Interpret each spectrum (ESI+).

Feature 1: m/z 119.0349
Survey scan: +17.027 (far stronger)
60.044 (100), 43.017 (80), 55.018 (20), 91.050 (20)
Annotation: The ion is C5H3N4+. This scan alone may not settle the call. Some main peaks are unassigned, so the spectrum may be mixed. RT = 154 s

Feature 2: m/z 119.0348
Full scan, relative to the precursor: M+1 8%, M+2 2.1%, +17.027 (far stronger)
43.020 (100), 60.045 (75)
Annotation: The ion is C5H3N4+. This scan alone may not settle the call. Some main peaks are unassigned, so the spectrum may be mixed. RT = 158 s

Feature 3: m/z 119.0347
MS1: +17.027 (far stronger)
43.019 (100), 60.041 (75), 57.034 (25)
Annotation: The ion is C5H3N4+. This scan alone may not settle the call. Some main peaks are unassigned, so the spectrum may be mixed. RT = 158 s

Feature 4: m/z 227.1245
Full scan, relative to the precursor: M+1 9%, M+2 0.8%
114.066 (100, C4H8N3O+ loss of C4H7N3O), 44.050 (12, C2H6N+ loss of C6H9N5O2), 86.070 (6, C3H8N3+ loss of C5H7N3O2)
Annotation: The ion is C8H15N6O2+. RT = 167 s

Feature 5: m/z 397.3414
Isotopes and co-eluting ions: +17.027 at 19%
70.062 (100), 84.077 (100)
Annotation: Best ion formula, uncertain: C23H45N2O3+. This scan alone may not settle the call. RT = 195 s

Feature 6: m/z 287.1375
73.036 (100), 84.041 (100, C2H7NNaO+)
Annotation: The ion is C14H20N2NaO3+. This ion alone may not settle the call. The spectrum may be mixed. RT = 204 s

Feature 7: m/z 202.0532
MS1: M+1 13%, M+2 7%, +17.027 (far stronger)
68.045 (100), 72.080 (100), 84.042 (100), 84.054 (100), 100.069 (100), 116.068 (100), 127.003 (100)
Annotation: The ion is C8H12NO3S+. This ion alone may not settle the call. Some main peaks are unassigned, so the spectrum may be mixed. RT = 219 s

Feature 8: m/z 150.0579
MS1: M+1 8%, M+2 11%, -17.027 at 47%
61.007 (100), 56.047 (38), 74.023 (15, C2H4NO2+ loss of C3H8S), 87.026 (15, C4H7S+ loss of CH5NO2), 102.053 (15), 46.032 (8), 77.039 (8), 104.048 (8), 122.056 (8)
Annotation: The ion is C5H12NO2S+. This scan alone may not settle the call. RT = 220 s.
Structure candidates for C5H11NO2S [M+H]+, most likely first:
  Methionine, CSCCC(N)C(=O)O: 44%
  1-aci-nitro-omega-(methylsulfanyl)alkane, CSCCCC=[N+]([O-])O: 12%
  not listed: 44%

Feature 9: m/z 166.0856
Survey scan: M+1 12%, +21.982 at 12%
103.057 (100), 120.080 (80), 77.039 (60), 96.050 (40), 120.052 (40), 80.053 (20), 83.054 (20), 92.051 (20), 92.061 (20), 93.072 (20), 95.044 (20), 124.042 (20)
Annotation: Likely formula C9H11NO2 ([M+H]+, ion C9H12NO2+). Some main peaks are unassigned, so the spectrum may be mixed. RT = 221 s

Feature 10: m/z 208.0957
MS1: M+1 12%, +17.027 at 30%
98.060 (100, C5H8NO+ loss of C6H6O2), 98.072 (100)
Annotation: The ion is C11H14NO3+. This scan alone may not settle the call. RT = 224 s

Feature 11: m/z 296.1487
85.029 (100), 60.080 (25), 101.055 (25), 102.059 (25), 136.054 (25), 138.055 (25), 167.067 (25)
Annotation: By mass alone: 85.029 C4H5O2+, 60.080 C3H10N+. Possible markers: 85.029 (the acylcarnitine marker). RT = 225 s

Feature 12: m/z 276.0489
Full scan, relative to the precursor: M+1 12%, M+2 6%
70.057 (100), 104.046 (100), 116.066 (100), 161.077 (100), 171.051 (100, C5H7N4O3+ loss of C4H4KN), 172.051 (100, C9H6N3O+ loss of H5KN2O2)
Annotation: Best ion formula, uncertain: C9H11KN5O3+. This ion alone may not settle the call. RT = 242 s

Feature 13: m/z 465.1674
244.077 (100, C8H15NNaO6+), 226.066 (3)
Annotation: Best ion formula, uncertain: C16H30N2NaO12+. RT = 247 s

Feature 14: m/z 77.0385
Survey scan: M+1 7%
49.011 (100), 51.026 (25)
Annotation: The ion is C6H5+. Possibly formed in the source. Some main peaks are unassigned, so the spectrum may be mixed. RT = 248 s

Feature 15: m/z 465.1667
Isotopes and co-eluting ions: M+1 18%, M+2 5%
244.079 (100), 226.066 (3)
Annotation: Best ion formula, uncertain: C16H30N2NaO12+. RT = 249 s

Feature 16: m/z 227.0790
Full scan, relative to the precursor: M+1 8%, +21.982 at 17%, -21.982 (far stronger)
71.047 (100), 138.030 (100, C8H5NNa+ loss of C3H7NO2), 138.046 (100)
Annotation: The ion is C11H12N2NaO2+. Likely class: Indoles and derivatives. This ion alone may not settle the call. RT = 250 s

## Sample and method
Organism: Homo sapiens
Acquired on: ABI Sciex 6600 TripleTOF
Sample: material: Cultured cells; strain: PLC/PRF/5 (PLC) hepatocellular carcinoma cell line; genotype: wild type; chromatography: HILIC; ACQUITY UPLC BEH Amide (100 x 2.1mm,1.7um)
Project: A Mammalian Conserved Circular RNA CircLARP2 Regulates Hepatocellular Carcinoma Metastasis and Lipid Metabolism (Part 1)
